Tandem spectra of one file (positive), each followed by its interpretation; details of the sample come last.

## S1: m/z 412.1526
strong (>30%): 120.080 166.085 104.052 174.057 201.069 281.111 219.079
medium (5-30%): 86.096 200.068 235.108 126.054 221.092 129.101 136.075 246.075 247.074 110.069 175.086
Likely Met-Asp-Phe, CSCCC(N)C(=O)NC(CC(=O)O)C(=O)NC(Cc1ccccc1)C(=O)O or a close isomer (C18H25N3O6S, [M+H]+). Likely class: Polypeptides. RT 3.2 min.
Chance of each structure for C18H25N3O6S [M+H]+: Met-Asp-Phe, CSCCC(N)C(=O)NC(CC(=O)O)C(=O)NC(Cc1ccccc1)C(=O)O (0.75); none of these (0.25)
Annotated peaks: m/z 175.086 C10H11N2O+; m/z 174.057 C7H12NO2S+; m/z 166.085 C9H12NO2+; m/z 136.075 C8H10NO+; m/z 129.101 C6H13N2O+; m/z 126.054 C6H8NO2+; m/z 120.080 C8H10N+; m/z 110.069 C5H8N3+; m/z 104.052 C4H10NS+; m/z 86.096 C5H12N+

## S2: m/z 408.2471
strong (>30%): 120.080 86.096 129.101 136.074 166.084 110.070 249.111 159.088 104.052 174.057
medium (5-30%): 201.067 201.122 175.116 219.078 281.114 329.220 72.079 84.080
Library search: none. No formula scored well. Fragments with one fitting formula: 86.096 C5H12N+, 84.080 C5H10N+, 72.079 C4H10N+. Often a marker: 86.096 (leucine or isoleucine immonium), 84.080 (lysine or pipecolate immonium); isomers are possible. RT 3.2 min.

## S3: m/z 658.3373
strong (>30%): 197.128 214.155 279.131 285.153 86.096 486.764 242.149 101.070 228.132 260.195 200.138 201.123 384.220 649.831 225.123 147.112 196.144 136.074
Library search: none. No formula scored well. Fragments with one fitting formula: 101.070 C4H9N2O+, 86.096 C5H12N+. Often a marker: 86.096 (leucine or isoleucine immonium); isomers are possible. RT 3.3 min.

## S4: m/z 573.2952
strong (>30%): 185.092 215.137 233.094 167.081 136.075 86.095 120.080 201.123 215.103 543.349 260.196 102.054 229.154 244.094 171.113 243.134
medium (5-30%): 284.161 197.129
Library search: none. No formula scored well. Fragments with one fitting formula: 102.054 C4H8NO2+, 86.095 C5H12N+. Often a marker: 86.095 (leucine or isoleucine immonium); isomers are possible. RT 3.3 min.

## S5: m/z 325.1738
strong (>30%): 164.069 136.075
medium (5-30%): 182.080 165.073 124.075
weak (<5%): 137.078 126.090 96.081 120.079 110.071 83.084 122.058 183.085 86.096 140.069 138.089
Ion formula probably C16H25N2O5+. This spectrum alone may not be enough to confirm it. RT 3.4 min.
Annotated peaks: m/z 182.080 C9H12NO3+; m/z 164.069 C9H10NO2+; m/z 136.075 C8H10NO+; m/z 124.075 C7H10NO+

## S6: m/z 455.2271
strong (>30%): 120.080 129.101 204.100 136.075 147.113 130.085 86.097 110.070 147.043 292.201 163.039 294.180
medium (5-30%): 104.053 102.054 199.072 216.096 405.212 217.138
Ion formula probably C19H36N4NaO5S+. This ion alone may not settle the call. RT 3.4 min.
Annotated peaks: m/z 217.138 C10H21N2OS+; m/z 163.039 C9H7O3+; m/z 136.075 C8H10NO+; m/z 130.085 C6H12NO2+; m/z 129.101 C6H13N2O+; m/z 120.080 C8H10N+; m/z 104.053 C4H10NS+; m/z 102.054 C4H8NO2+; m/z 86.097 C5H12N+

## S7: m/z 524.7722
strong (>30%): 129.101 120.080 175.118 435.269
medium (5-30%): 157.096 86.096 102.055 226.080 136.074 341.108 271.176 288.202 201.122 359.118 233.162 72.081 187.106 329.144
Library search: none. No formula scored well. Fragments with one fitting formula: 102.055 C4H8NO2+, 86.096 C5H12N+, 72.081 C4H10N+. Often a marker: 86.096 (leucine or isoleucine immonium); isomers are possible. RT 3.5 min.

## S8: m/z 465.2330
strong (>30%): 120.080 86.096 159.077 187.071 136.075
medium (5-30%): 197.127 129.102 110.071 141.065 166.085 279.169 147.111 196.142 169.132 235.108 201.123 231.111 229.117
C22H33N4O7+; most likely C22H32N4O7 as [M+H]+. No structure assigned. RT 3.5 min.
Annotated peaks: m/z 231.111 C13H15N2O2+; m/z 229.117 C10H17N2O4+; m/z 201.123 C9H17N2O3+; m/z 197.127 C10H17N2O2+; m/z 196.142 C10H18N3O+; m/z 187.071 C7H11N2O4+; m/z 169.132 C9H17N2O+; m/z 166.085 C9H12NO2+; m/z 159.077 C6H11N2O3+; m/z 147.111 C6H15N2O2+; m/z 141.065 C6H9N2O2+; m/z 136.075 C8H10NO+; m/z 129.102 C6H13N2O+; m/z 120.080 C8H10N+; m/z 110.071 C5H8N3+; m/z 86.096 C5H12N+

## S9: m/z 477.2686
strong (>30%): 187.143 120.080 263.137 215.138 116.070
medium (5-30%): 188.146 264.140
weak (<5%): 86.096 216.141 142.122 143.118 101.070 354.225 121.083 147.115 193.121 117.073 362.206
C24H37N4O6+; most likely C24H36N4O6 as [M+H]+. No structure assigned. This scan alone may not settle the call. RT 3.6 min.
Chance of each structure for C24H36N4O6 [M+H]+: CC(C)CC(NC(=O)C(N)C(C)O)C(=O)NC(Cc1ccccc1)C(=O)N1CCCC1C(=O)O (in silico) (0.08); CCC(C)C(NC(=O)C(N)C(C)O)C(=O)NC(Cc1ccccc1)C(=O)N1CCCC1C(=O)O (in silico) (0.06); none of these (0.86)
Annotated peaks: m/z 263.137 C14H19N2O3+; m/z 215.138 C10H19N2O3+; m/z 187.143 C9H19N2O2+; m/z 120.080 C8H10N+; m/z 116.070 C5H10NO2+; m/z 86.096 C5H12N+

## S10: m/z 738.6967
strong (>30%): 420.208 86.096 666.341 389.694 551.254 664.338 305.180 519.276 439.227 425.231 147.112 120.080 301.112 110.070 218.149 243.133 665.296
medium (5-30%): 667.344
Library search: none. No formula scored well. Fragments with one fitting formula: 86.096 C5H12N+. Often a marker: 86.096 (leucine or isoleucine immonium); isomers are possible. RT 3.6 min.

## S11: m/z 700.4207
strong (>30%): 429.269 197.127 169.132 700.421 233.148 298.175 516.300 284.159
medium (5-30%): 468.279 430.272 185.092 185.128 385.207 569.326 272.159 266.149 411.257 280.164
Ion formula probably C32H58N7O10+. RT 3.7 min.
Annotated peaks: m/z 700.421 C32H58N7O10+ (precursor); m/z 280.164 C14H22N3O3+; m/z 266.149 C13H20N3O3+; m/z 197.127 C10H17N2O2+; m/z 185.128 C9H17N2O2+; m/z 185.092 C8H13N2O3+; m/z 169.132 C9H17N2O+

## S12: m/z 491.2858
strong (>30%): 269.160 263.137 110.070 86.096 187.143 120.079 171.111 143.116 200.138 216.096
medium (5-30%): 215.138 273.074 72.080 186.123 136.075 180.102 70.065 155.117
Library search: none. No formula scored well. Fragments with one fitting formula: 86.096 C5H12N+, 72.080 C4H10N+, 70.065 C4H8N+. Often a marker: 86.096 (leucine or isoleucine immonium), 70.065 (proline immonium); isomers are possible. RT 3.7 min.

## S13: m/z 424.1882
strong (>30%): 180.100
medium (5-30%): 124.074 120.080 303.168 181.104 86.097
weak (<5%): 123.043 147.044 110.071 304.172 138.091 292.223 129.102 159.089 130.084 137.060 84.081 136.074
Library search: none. Tentative formulas, best first: C20H30N3O5S+, score 0.11. Fragments with one fitting formula: 86.097 C5H12N+. RT 3.7 min.

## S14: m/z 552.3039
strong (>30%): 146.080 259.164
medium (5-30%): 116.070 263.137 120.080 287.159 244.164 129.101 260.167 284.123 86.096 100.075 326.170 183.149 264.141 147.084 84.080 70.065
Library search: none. No formula scored well. Fragments with one fitting formula: 116.070 C5H10NO2+, 86.096 C5H12N+, 84.080 C5H10N+, 70.065 C4H8N+. RT 3.7 min.

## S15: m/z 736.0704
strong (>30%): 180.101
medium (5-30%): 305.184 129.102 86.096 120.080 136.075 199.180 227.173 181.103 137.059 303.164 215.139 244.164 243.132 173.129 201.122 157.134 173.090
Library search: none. No formula scored well. Fragments with one fitting formula: 86.096 C5H12N+. Often a marker: 86.096 (leucine or isoleucine immonium); isomers are possible. RT 3.8 min.

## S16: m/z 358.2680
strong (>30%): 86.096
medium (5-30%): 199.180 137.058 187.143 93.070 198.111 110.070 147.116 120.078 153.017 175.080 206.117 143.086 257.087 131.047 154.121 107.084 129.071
C18H36N3O4+; most likely C18H35N3O4 as [M+H]+. No structure assigned. This scan alone may not settle the call. RT 3.8 min.
Chance of each structure for C18H35N3O4 [M+H]+: Leu-leu-leu, CC(C)CC(N)C(=O)NC(CC(C)C)C(=O)NC(CC(C)C)C(=O)O (0.10); Leu-Leu-Ile, CCC(C)C(NC(=O)C(CC(C)C)NC(=O)C(N)CC(C)C)C(=O)O (0.03); Ile-Ile-Ile, CCC(C)C(N)C(=O)NC(C(=O)NC(C(=O)O)C(C)CC)C(C)CC (0.03); none of these (0.84)
Annotated peaks: m/z 199.180 C11H23N2O+; m/z 198.111 C10H16NO3+; m/z 187.143 C9H19N2O2+; m/z 154.121 C9H16NO+; m/z 153.017 C7H5O4+; m/z 147.116 C11H15+; m/z 143.086 C11H11+; m/z 129.071 C10H9+; m/z 120.078 C8H10N+; m/z 110.070 C5H8N3+; m/z 107.084 C8H11+; m/z 93.070 C7H9+; m/z 86.096 C5H12N+

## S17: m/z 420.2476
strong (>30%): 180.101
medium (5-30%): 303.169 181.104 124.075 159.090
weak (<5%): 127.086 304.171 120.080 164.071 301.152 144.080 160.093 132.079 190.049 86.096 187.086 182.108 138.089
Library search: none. Tentative formulas, best first: C22H34N3O5+, score 0.12. RT 3.8 min.

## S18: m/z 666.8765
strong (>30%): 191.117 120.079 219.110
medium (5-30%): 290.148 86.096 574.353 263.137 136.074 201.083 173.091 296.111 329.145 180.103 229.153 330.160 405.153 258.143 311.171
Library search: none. No formula scored well. Fragments with one fitting formula: 86.096 C5H12N+. Often a marker: 86.096 (leucine or isoleucine immonium); isomers are possible. RT 4.0 min.

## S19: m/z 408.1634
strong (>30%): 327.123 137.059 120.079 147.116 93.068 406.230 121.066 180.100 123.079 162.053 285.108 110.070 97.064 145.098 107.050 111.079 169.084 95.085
Ion formula probably C20H26NO8+. RT 4.0 min.
Annotated peaks: m/z 327.123 C19H19O5+ (CH7NO3 lost); m/z 285.108 C17H17O4+; m/z 180.100 C10H14NO2+; m/z 169.084 C9H13O3+; m/z 162.053 C9H8NO2+; m/z 147.116 C11H15+; m/z 137.059 C8H9O2+; m/z 123.079 C8H11O+; m/z 121.066 C8H9O+; m/z 120.079 C8H10N+; m/z 111.079 C7H11O+; m/z 107.050 C7H7O+; m/z 97.064 C6H9O+; m/z 95.085 C7H11+; m/z 93.068 C7H9+

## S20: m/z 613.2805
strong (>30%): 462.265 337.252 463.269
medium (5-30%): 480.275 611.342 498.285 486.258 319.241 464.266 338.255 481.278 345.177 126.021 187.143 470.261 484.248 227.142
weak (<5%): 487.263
Ion formula probably C26H49N2O10S2+. This ion alone may not settle the call. RT 4.1 min.
Annotated peaks: m/z 498.285 C23H48NO6S2+; m/z 470.261 C21H44NO6S2+; m/z 227.142 C16H19O+; m/z 187.143 C9H19N2O2+; m/z 126.021 C2H8NO3S+

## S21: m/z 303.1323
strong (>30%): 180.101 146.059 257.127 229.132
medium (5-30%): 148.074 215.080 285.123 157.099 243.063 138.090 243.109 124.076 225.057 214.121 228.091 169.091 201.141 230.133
Ion formula probably C16H19N2O4+. This scan alone may not settle the call. RT 4.1 min.
Annotated peaks: m/z 285.123 C16H17N2O3+ (H2O lost); m/z 257.127 C15H17N2O2+ (CH2O2 lost); m/z 243.109 C14H15N2O2+ (C2H4O2 lost); m/z 243.063 C14H11O4+ (C2H8N2 lost); m/z 229.132 C14H17N2O+ (C2H2O3 lost); m/z 215.080 C12H11N2O2+ (C4H8O2 lost); m/z 214.121 C14H16NO+ (C2H3NO3 lost); m/z 180.101 C10H14NO2+; m/z 157.099 C12H13+; m/z 148.074 C9H10NO+; m/z 146.059 C9H8NO+; m/z 138.090 C8H12NO+; m/z 124.076 C7H10NO+

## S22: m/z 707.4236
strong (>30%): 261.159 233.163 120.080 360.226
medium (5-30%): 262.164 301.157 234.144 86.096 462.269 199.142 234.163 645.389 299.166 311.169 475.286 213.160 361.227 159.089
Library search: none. No formula scored well. Fragments with one fitting formula: 86.096 C5H12N+. RT 4.1 min.

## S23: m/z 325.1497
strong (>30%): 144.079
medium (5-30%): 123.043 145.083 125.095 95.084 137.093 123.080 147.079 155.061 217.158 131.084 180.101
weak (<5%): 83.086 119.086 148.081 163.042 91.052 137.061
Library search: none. Tentative formulas, best first: C14H21N4O5+, score 0.09. RT 4.3 min.

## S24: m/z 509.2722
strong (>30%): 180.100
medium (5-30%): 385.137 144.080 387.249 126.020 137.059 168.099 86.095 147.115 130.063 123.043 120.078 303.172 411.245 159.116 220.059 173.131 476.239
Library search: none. No formula scored well. Fragments with one fitting formula: 144.080 C10H10N+, 86.095 C5H12N+. Often a marker: 86.095 (leucine or isoleucine immonium); isomers are possible. RT 4.4 min.

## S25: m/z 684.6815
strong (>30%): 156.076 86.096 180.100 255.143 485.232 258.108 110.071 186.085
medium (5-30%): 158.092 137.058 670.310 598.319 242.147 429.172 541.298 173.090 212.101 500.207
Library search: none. Tentative formulas, best first: C43H90NO4+, score 0.19. Fragments with one fitting formula: 86.096 C5H12N+. Often a marker: 86.096 (leucine or isoleucine immonium); isomers are possible. RT 4.4 min.

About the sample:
Organism: Mus musculus
Acquired on: maXis
Study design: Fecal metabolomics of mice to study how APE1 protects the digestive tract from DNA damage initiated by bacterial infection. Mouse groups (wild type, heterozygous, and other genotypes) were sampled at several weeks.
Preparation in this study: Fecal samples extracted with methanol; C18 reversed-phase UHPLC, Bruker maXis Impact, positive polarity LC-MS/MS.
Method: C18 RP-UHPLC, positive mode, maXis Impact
Extract: methanol
Material: feces
Project: SEED Mouse Fecal
Accession: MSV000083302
